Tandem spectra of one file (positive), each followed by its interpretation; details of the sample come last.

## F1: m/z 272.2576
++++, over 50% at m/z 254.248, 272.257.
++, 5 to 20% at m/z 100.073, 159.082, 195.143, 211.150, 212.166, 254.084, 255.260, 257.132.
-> Ion C16H34NO2+, likely [M+H]+ of C16H33NO2; structure open. RT 3.5 min.
Fragment ions: m/z 272.257 C16H34NO2+ precursor; m/z 254.248 C16H32NO+

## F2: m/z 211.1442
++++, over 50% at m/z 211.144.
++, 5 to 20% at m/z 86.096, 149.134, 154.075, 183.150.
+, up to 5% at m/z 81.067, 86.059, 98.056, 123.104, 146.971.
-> [M+H]+ of C11H18N2O2; a weak lead is Cyclo(proline-leucine), CC(C)CC1NC(=O)C2CCCN2C1=O or something close to it. RT 3.1 min.

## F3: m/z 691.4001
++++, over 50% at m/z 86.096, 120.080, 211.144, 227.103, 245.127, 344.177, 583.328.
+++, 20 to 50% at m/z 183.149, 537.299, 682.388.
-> Low-mass fragments fit 86.096 C5H12N+. RT 3.0 min.

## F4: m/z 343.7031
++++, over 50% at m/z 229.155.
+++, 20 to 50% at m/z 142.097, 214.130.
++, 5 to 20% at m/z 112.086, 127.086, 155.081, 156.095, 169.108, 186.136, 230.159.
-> No confident match or formula. RT 2.5 min.

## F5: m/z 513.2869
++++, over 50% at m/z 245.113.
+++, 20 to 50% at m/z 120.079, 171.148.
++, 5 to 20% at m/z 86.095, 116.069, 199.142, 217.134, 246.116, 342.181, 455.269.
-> Low-mass fragments fit 86.095 C5H12N+. RT 2.8 min.

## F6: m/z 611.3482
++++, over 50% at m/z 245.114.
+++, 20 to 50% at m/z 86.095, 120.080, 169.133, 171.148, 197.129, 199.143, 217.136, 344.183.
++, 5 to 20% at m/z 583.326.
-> Low-mass fragments fit 120.080 C8H10N+, 86.095 C5H12N+. RT 2.8 min.

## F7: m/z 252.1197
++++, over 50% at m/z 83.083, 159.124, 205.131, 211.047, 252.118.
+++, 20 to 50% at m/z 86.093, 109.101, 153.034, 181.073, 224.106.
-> Composition C11H19NNaO4+; not identified further. Another ion of the same compound would help confirm this. RT 3.2 min.

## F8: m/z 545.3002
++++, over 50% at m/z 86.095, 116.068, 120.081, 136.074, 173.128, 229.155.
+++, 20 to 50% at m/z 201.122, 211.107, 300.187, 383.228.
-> Low-mass fragments fit 120.081 C8H10N+, 86.095 C5H12N+. RT 2.9 min.

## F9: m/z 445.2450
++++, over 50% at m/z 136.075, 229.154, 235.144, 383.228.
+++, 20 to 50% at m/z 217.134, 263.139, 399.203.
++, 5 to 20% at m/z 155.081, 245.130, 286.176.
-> Candidate ion formulas, none certain: C23H33N4O5+, score 0.09. Precursor loses C2H6O to 399.203. RT 2.8 min.

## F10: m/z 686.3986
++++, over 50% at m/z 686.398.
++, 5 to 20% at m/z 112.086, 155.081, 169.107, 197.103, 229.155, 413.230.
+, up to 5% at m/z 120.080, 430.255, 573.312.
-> [M+H]+ of C33H51N9O7; a weak lead is CCC(C)C(NC(=O)C1CCCN1C(=O)C(Cc1ccccc1)NC(=O)C1CCCN1C(=O)CNC(=O)C(N)CCCNC(=N)N)C(=O)O or something close to it. Likely class: Polypeptides. RT 2.6 min.
Chance of each structure for C33H51N9O7 [M+H]+: 0.36 CCC(C)C(NC(=O)C1CCCN1C(=O)C(Cc1ccccc1)NC(=O)C1CCCN1C(=O)CNC(=O)C(N)CCCNC(=N)N)C(=O)O; 0.64 not listed
Fragment ions: m/z 686.398 C33H52N9O7+ precursor; m/z 229.155 C11H21N2O3+; m/z 197.103 C8H13N4O2+; m/z 169.107 C7H13N4O+; m/z 155.081 C7H11N2O2+; m/z 120.080 C8H10N+; m/z 112.086 C5H10N3+

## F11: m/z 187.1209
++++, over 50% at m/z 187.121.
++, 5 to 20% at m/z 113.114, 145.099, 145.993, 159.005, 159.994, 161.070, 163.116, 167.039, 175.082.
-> Ion formula probably C10H16N2Na+. Another ion of the same compound would help confirm this. RT 3.3 min.

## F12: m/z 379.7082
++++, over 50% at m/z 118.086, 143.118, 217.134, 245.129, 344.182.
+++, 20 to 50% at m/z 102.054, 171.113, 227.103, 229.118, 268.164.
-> Low-mass fragments fit 118.086 C5H12NO2+, 102.054 C4H8NO2+. RT 2.7 min.

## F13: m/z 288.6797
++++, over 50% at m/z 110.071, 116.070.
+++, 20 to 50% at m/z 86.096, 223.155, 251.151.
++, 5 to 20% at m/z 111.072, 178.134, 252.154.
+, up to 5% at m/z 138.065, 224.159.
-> Low-mass fragments fit 86.096 C5H12N+. RT 2.5 min.

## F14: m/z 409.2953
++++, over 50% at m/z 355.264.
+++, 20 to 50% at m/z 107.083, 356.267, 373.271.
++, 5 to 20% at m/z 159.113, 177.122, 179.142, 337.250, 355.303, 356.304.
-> Ion C24H41O5+, likely [M+H]+ of C24H40O5; structure open. Likely class: Steroids and steroid derivatives. RT 3.4 min.
Fragment ions: m/z 373.271 C24H37O3+; m/z 355.264 C24H35O2+; m/z 337.250 C24H33O+; m/z 179.142 C12H19O+

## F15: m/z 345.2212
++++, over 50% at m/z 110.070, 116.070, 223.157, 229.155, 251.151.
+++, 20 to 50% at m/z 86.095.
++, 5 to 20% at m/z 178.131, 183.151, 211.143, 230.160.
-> Likely magnesium adduct ion: MgC13H34N2O5Na+. RT 2.7 min.

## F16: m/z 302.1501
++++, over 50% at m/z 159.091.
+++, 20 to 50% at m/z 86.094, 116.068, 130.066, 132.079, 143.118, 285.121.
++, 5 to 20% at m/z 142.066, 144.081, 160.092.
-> [M+H]+ of C16H19N3O3; probably trp-pro, NC(Cc1c[nH]c2ccccc12)C(=O)N1CCCC1C(=O)O or a near isomer. Likely class: Carboxylic acids and derivatives. RT 2.4 min.
Chance of each structure for C16H19N3O3 [M+H]+: 0.75 trp-pro, NC(Cc1c[nH]c2ccccc12)C(=O)N1CCCC1C(=O)O; 0.25 not listed
Fragment ions: m/z 285.121 C16H17N2O3+; m/z 159.091 C10H11N2+; m/z 144.081 C10H10N+; m/z 143.118 C7H15N2O+; m/z 142.066 C10H8N+

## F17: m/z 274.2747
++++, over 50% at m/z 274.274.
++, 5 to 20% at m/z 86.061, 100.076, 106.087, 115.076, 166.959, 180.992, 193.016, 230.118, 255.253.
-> Ion formula probably C16H36NO2+. RT 3.5 min.

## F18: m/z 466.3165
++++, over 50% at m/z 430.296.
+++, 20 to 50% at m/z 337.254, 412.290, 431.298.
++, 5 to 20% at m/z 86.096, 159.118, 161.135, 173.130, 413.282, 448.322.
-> Ion C26H44NO6+, likely [M+H]+ of C26H43NO6; structure open. Likely class: Steroids and steroid derivatives. RT 3.1 min.
Fragment ions: m/z 430.296 C26H40NO4+; m/z 337.254 C24H33O+; m/z 86.096 C5H12N+

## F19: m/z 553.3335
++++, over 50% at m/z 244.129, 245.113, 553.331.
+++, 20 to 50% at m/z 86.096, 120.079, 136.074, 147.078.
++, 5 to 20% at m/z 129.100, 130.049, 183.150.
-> [M+H]+ of C26H44N6O7; a weak lead is CC(C)CC(N)C(=O)N1CCCC1C(=O)NC(C(=O)N1CCCC1C(=O)NC(CCC(N)=O)C(=O)O)C(C)C or something close to it. RT 2.4 min.
Chance of each structure for C26H44N6O7 [M+H]+: 0.55 CC(C)CC(N)C(=O)N1CCCC1C(=O)NC(C(=O)N1CCCC1C(=O)NC(CCC(N)=O)C(=O)O)C(C)C; 0.05 CCC(C)C(N)C(=O)N1CCCC1C(=O)NC(C(=O)N1CCCC1C(=O)NC(CCC(N)=O)C(=O)O)C(C)C (in silico); 0.40 not listed
Fragment ions: m/z 553.331 C26H45N6O7+ precursor; m/z 244.129 C10H18N3O4+; m/z 147.078 C8H9N3+•; m/z 136.074 C6H8N4+•; m/z 130.049 C5H8NO3+; m/z 120.079 C8H10N+; m/z 86.096 C5H12N+

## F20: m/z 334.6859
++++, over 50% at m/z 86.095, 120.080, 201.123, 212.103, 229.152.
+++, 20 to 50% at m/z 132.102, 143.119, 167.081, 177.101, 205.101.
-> Low-mass fragments fit 132.102 C6H14NO2+, 120.080 C8H10N+, 86.095 C5H12N+. RT 2.6 min.

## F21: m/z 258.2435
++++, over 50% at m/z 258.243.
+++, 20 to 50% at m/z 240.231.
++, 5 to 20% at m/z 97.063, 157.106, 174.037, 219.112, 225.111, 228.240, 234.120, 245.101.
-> Ion formula probably C15H32NO2+. RT 3.5 min.

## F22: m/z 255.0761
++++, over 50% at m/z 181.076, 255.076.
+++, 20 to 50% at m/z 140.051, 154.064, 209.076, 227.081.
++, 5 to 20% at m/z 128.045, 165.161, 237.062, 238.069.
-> Ion C14H11N2O3+, likely [M+H]+ of C14H10N2O3; structure open. RT 3.1 min.

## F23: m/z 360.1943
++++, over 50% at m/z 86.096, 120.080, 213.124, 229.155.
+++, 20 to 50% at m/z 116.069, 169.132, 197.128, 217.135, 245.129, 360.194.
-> Ion formula probably C16H30N3O4S+. RT 2.4 min.
Fragment ions: m/z 360.194 C16H30N3O4S+ precursor; m/z 245.129 C14H17N2O2+; m/z 229.155 C11H21N2O3+; m/z 217.135 C10H21N2OS+; m/z 213.124 C10H17N2O3+; m/z 197.128 C10H17N2O2+; m/z 169.132 C9H17N2O+; m/z 120.080 C8H10N+; m/z 86.096 C5H12N+

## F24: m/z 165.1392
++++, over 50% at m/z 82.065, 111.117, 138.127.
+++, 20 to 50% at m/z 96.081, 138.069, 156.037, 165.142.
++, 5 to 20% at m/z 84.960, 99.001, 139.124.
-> Ion C10H17N2+, likely [M+H]+ of C10H16N2; structure open. This scan alone may not settle the call. RT 3.3 min.
Fragment ions: m/z 138.127 C9H16N+; m/z 111.117 C8H15+; m/z 96.081 C6H10N+; m/z 82.065 C5H8N+

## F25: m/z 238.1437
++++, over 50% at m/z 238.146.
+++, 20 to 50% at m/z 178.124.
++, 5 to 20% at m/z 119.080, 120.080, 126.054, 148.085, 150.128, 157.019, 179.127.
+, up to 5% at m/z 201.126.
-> Low-mass fragments fit 150.128 C10H16N+, 120.080 C8H10N+. RT 3.4 min.

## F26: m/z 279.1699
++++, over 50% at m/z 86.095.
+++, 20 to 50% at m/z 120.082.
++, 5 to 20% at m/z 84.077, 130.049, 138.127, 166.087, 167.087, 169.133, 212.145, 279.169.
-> Ion C15H23N2O3+, likely [M+H]+ of C15H22N2O3; structure open. This scan alone may not settle the call. RT 2.4 min.
Chance of each structure for C15H22N2O3 [M+H]+: 0.12 H-Leu-Phe-OH, CC(C)CC(N)C(=O)NC(Cc1ccccc1)C(=O)O; 0.04 H-Ile-Phe, CCC(C)C(N)C(=O)NC(Cc1ccccc1)C(=O)O; 0.84 not listed
Fragment ions: m/z 279.169 C15H23N2O3+ precursor; m/z 169.133 C9H17N2O+; m/z 138.127 C9H16N+; m/z 130.049 C5H8NO3+; m/z 86.095 C5H12N+

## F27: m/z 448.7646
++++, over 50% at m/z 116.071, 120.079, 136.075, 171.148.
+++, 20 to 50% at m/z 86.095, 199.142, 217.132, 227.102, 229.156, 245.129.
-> Low-mass fragments fit 116.071 C5H10NO2+, 86.095 C5H12N+. RT 2.8 min.

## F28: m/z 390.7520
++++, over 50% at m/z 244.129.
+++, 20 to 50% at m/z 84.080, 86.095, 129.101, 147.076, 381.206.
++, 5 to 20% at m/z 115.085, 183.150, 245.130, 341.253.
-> Low-mass fragments fit 147.076 C5H11N2O3+, 115.085 C5H11N2O+, 86.095 C5H12N+, 84.080 C5H10N+. RT 2.4 min.

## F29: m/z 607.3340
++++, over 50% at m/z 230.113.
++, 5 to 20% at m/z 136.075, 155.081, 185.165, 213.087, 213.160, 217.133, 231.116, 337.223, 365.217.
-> Not annotated. RT 2.8 min.

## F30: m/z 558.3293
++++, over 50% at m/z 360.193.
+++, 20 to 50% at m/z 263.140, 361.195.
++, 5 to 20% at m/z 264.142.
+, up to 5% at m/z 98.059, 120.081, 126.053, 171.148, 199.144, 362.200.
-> [M+H]+ of C29H43N5O6; probably CC(C)C(N)C(=O)NC(C(=O)N1CCCC1C(=O)N1CCCC1C(=O)NC(Cc1ccccc1)C(=O)O)C(C)C or a near isomer. Likely class: Polypeptides. RT 2.7 min.
Chance of each structure for C29H43N5O6 [M+H]+: 0.78 CC(C)C(N)C(=O)NC(C(=O)N1CCCC1C(=O)N1CCCC1C(=O)NC(Cc1ccccc1)C(=O)O)C(C)C; 0.22 not listed
Fragment ions: m/z 360.193 C19H26N3O4+; m/z 263.140 C14H19N2O3+

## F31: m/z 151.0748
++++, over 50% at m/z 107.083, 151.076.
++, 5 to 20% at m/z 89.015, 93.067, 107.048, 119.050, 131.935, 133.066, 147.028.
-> [M+H]+ of C9H10O2; best candidate, uncertain: Hydrocinnamic acid, O=C(O)CCc1ccccc1. RT 3.1 min.

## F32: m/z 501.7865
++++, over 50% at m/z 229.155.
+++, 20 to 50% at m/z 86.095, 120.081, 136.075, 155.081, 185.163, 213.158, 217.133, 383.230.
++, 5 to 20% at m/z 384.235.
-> Low-mass fragments fit 120.081 C8H10N+, 86.095 C5H12N+. RT 2.9 min.

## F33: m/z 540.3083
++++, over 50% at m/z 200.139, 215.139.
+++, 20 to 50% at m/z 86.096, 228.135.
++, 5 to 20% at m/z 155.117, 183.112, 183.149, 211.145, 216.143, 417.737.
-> Low-mass fragments fit 86.096 C5H12N+. RT 2.6 min.

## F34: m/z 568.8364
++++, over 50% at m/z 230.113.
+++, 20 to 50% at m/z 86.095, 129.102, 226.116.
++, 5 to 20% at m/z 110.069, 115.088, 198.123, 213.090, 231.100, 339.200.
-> Low-mass fragments fit 86.095 C5H12N+. RT 2.6 min.

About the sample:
Study organism: Homo sapiens
Mass spectrometer: maXis
Run details: material: culture supernatant; strain: Bacteroides stercoris CC31F; medium: reinforced clostridial medium; setting: anaerobic; extract: SPE, 100% methanol elution; method: C18 reverse phase, positive ESI, maXis Impact HD
Project: HMP cultures full set
